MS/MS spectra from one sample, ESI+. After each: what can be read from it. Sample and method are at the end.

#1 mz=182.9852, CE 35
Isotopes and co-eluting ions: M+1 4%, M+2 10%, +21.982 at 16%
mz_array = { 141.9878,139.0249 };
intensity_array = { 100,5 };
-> Likely inorganic or metal-containing ion. Confidence 0.80. Elutes at 1203 s.

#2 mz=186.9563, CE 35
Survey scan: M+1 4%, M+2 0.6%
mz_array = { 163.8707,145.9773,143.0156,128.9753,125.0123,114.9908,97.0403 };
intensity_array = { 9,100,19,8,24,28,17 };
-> Likely inorganic or metal-containing ion. A better scan would help confirm this. Confidence 0.78. Elutes at 1187 s.

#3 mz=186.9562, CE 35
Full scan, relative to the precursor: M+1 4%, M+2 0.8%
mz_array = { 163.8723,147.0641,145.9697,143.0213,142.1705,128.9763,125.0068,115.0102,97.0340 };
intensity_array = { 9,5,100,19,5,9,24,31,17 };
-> Likely inorganic or metal-containing ion. A better scan would help confirm this. Confidence 0.78. Elutes at 1214 s.

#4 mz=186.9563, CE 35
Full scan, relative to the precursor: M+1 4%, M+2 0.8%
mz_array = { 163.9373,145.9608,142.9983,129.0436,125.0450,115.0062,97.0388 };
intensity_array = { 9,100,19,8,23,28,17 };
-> Likely inorganic or metal-containing ion. A better scan would help confirm this. Confidence 0.78. Elutes at 1229 s.

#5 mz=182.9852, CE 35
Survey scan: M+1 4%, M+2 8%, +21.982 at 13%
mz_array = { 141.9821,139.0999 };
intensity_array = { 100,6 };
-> Likely inorganic or metal-containing ion. Confidence 0.65. Elutes at 1230 s.

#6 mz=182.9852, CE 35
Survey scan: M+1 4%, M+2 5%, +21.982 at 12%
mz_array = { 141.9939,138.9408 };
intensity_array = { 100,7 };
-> Likely inorganic or metal-containing ion. A better scan would help confirm this. Confidence 0.78. Elutes at 1208 s.

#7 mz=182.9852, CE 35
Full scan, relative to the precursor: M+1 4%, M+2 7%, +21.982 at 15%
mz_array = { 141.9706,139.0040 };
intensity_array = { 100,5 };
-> Likely inorganic or metal-containing ion. Confidence 0.65. Elutes at 1211 s.

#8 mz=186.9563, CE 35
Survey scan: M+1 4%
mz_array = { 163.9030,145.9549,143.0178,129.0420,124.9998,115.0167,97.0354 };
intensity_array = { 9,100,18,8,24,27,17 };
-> Likely inorganic or metal-containing ion. A better scan would help confirm this. Confidence 0.78. Elutes at 1207 s.

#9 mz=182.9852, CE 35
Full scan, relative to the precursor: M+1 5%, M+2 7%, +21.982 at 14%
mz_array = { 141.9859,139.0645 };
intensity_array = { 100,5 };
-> Likely inorganic or metal-containing ion. Confidence 0.65. Elutes at 1193 s.

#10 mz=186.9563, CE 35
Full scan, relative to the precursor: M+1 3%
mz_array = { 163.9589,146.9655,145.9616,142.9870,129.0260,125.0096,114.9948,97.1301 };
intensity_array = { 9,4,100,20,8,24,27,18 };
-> Likely inorganic or metal-containing ion. A better scan would help confirm this. Confidence 0.78. Elutes at 1195 s.

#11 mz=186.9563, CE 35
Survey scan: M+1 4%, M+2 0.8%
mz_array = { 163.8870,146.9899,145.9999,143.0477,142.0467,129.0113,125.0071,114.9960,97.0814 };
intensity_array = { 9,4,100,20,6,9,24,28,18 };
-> Likely inorganic or metal-containing ion. A better scan would help confirm this. Confidence 0.78. Elutes at 1197 s.

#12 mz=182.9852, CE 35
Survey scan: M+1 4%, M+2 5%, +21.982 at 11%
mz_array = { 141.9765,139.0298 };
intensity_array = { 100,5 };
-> Likely inorganic or metal-containing ion. Confidence 0.65. Elutes at 1206 s.

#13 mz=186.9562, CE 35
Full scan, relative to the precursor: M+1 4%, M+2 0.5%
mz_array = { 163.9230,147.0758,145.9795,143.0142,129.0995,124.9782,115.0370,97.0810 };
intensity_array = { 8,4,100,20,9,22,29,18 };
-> Likely inorganic or metal-containing ion. A better scan would help confirm this. Confidence 0.78. Elutes at 1200 s.

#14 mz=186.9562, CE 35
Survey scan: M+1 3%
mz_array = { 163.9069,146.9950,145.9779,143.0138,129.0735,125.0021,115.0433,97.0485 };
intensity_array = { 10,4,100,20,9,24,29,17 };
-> Likely inorganic or metal-containing ion. A better scan would help confirm this. Confidence 0.78. Elutes at 1204 s.

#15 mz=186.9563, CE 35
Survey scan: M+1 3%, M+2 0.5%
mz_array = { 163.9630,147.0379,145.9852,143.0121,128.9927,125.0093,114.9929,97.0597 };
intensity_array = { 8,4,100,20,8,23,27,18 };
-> Likely inorganic or metal-containing ion. A better scan would help confirm this. Confidence 0.78. Elutes at 1192 s.

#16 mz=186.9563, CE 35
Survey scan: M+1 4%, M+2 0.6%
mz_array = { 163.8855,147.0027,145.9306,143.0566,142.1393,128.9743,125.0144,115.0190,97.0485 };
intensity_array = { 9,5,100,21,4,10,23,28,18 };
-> Likely inorganic or metal-containing ion. A better scan would help confirm this. Confidence 0.78. Elutes at 1202 s.

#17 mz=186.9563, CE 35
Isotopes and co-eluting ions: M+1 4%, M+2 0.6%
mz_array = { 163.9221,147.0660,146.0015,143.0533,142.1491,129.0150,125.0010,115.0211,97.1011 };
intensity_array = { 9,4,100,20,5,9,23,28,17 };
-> Likely inorganic or metal-containing ion. A better scan would help confirm this. Confidence 0.78. Elutes at 1209 s.

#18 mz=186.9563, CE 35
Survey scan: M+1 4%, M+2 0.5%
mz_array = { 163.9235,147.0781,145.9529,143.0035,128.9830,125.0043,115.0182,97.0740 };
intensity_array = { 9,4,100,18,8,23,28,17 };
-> Likely inorganic or metal-containing ion. A better scan would help confirm this. Confidence 0.78. Elutes at 1221 s.

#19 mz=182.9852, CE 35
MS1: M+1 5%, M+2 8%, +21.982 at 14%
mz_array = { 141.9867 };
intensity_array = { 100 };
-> Likely inorganic or metal-containing ion. A better scan would help confirm this. Confidence 0.78. Elutes at 1213 s.

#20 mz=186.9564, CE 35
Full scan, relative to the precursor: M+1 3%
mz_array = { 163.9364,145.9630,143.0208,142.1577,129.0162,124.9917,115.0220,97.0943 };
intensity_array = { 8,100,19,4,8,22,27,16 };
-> Likely inorganic or metal-containing ion. A better scan would help confirm this. Confidence 0.78. Elutes at 1224 s.

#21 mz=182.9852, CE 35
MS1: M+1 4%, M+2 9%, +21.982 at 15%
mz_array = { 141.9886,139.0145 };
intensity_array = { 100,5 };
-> Likely inorganic or metal-containing ion. A better scan would help confirm this. Confidence 0.78. Elutes at 1198 s.

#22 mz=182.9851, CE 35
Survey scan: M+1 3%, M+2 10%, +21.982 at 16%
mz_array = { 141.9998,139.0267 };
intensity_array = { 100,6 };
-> Likely inorganic or metal-containing ion. A better scan would help confirm this. Confidence 0.78. Elutes at 1201 s.

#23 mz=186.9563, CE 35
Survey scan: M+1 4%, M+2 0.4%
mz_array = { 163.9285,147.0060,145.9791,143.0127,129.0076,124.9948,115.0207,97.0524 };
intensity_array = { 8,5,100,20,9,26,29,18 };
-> Likely inorganic or metal-containing ion. A better scan would help confirm this. Confidence 0.78. Elutes at 1212 s.

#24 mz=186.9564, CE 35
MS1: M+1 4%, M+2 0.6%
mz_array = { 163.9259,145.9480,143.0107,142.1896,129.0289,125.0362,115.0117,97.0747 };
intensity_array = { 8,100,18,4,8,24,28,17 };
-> Likely inorganic or metal-containing ion. A better scan would help confirm this. Confidence 0.78. Elutes at 1216 s.

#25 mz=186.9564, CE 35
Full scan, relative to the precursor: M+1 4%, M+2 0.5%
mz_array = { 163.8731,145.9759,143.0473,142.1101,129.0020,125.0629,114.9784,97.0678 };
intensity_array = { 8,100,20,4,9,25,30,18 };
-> Likely inorganic or metal-containing ion. A better scan would help confirm this. Confidence 0.78. Elutes at 1226 s.

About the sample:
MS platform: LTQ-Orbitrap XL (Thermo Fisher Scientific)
This injection: blank injection
Study: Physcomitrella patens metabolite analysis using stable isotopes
